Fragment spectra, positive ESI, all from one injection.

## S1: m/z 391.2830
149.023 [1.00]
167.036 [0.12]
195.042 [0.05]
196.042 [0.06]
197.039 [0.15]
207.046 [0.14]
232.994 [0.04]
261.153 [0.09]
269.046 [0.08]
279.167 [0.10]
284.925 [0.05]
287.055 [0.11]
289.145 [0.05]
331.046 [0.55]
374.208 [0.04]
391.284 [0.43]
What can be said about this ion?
Ion C24H39O4+, likely [M+H]+ of C24H38O4; structure open. RT = 64 s

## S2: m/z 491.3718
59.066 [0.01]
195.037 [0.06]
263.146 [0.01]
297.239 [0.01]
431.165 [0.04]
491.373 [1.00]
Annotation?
Best ion formula, uncertain: C28H52NaO5+. Another ion of the same compound would help confirm this. RT = 98 s

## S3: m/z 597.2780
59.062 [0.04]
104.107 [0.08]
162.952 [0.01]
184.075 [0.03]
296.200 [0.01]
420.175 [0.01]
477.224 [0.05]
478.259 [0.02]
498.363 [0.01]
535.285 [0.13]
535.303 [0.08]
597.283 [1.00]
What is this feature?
Small ions: 104.107 C5H14NO+, 59.062 C2H7N2+. No formula scored well. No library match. RT = 101 s

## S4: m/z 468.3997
89.063 [0.04]
127.112 [0.09] (C8H15O+)
133.084 [0.09]
141.092 [0.04] (C8H13O2+)
149.025 [0.04]
283.167 [0.06]
283.180 [0.20]
285.253 [0.06]
391.354 [0.13]
391.364 [0.05]
397.350 [0.07] (C28H45O+ (H9NO3 lost))
405.369 [0.38]
415.356 [1.00] (C28H47O2+ (2 H2O + NH3 lost))
433.366 [0.44] (C28H49O3+ (H2O + NH3 lost))
433.404 [0.05]
451.370 [0.27]
Which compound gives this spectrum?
Best ion formula, uncertain: C28H54NO4+. A better scan would help confirm this. RT = 142 s

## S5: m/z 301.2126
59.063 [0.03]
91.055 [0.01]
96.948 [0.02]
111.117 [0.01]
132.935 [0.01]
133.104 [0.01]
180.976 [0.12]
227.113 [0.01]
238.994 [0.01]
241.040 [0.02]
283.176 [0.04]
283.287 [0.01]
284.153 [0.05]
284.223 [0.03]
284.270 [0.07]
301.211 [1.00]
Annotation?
Small ions: 111.117 C8H15+, 91.055 C7H7+. No formula scored well. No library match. RT = 144 s

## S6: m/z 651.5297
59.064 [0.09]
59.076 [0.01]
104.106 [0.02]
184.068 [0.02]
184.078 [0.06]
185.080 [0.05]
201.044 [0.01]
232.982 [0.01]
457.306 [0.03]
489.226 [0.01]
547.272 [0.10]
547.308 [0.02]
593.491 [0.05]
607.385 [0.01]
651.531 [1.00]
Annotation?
Best ion formula, uncertain: C38H71N2O6+. Another ion of the same compound would help confirm this. RT = 146 s

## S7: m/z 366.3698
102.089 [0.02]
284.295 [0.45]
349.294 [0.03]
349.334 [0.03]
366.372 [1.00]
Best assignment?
Formula candidates: C24H48NO+, score 0.36. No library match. RT = 314 s

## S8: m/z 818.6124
184.074 [0.18] (C5H15NO4P+)
760.582 [1.00]
818.610 [0.46] (precursor)
What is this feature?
Tentatively the lipid PC O-40:7 (C48H84NO7P, [M+H]+). RT = 404 s

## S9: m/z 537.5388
252.273 [0.04]
253.266 [0.02]
253.279 [0.03]
254.256 [0.04]
264.269 [0.09] (C18H34N+)
265.269 [0.14]
266.275 [0.21]
267.276 [0.09]
281.294 [0.13] (C18H37N2+)
282.058 [0.02]
282.277 [0.45] (C18H36NO+)
284.281 [0.02]
299.306 [0.10] (C18H39N2O+)
504.093 [0.02]
535.835 [0.03]
537.534 [1.00] (precursor)
What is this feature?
Ion C34H69N2O2+, likely [M+H]+ of C34H68N2O2; structure open. RT = 432 s.
Structure candidates for C34H68N2O2 [M+H]+, most likely first: N-(1-amino-3-hydroxyoctadec-4-en-2-yl)hexadecanamide, CCCCCCCCCCCCCC=CC(O)C(CN)NC(=O)CCCCCCCCCCCCCCC 26%; N-[2-(hexadecanoylamino)ethyl]hexadecanamide, CCCCCCCCCCCCCCCC(=O)NCCNC(=O)CCCCCCCCCCCCCCC 9%; N-[1-(hexadecanoylamino)ethyl]hexadecanamide, CCCCCCCCCCCCCCCC(=O)NC(C)NC(=O)CCCCCCCCCCCCCCC 4%; none of these 61%

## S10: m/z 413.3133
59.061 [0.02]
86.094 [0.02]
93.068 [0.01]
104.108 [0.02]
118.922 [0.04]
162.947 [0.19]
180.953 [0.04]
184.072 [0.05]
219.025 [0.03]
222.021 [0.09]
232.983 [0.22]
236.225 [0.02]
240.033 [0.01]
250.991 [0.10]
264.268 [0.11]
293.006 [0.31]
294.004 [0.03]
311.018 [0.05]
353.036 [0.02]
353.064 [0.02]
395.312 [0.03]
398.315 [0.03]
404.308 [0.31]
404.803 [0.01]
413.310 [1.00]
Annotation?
Small ions: 104.108 C5H14NO+, 59.061 C2H7N2+. No formula scored well. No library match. RT = 470 s

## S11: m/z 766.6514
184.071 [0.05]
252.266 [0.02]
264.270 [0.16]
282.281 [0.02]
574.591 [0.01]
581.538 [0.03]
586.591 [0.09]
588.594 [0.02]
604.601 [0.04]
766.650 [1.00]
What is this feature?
Precursor loses C6H10O5 to 604.601, C6H12O6 to 586.591. No formula scored well. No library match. RT = 478 s

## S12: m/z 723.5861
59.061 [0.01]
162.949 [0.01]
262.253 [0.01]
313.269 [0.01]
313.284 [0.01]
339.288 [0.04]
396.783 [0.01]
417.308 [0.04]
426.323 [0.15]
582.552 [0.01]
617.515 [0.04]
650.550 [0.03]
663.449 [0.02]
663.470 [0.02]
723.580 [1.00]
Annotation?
Formula candidates: C42H79N2O7+, score 0.09. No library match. RT = 484 s

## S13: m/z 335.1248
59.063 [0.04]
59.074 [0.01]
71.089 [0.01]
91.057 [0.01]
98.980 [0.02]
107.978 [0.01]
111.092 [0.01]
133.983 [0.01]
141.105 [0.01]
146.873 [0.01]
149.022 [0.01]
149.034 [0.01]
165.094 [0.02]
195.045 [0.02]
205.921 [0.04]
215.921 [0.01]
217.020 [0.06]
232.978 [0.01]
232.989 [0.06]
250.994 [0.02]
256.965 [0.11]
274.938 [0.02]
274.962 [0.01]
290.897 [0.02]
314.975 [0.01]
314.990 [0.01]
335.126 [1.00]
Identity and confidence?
Best ion formula, uncertain: C19H20NaO4+. RT = 854 s

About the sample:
Sample origin: Homo sapiens
Sample metadata: clinical group: healthy control; method: positive mode QTOF; material: fasted plasma
Project: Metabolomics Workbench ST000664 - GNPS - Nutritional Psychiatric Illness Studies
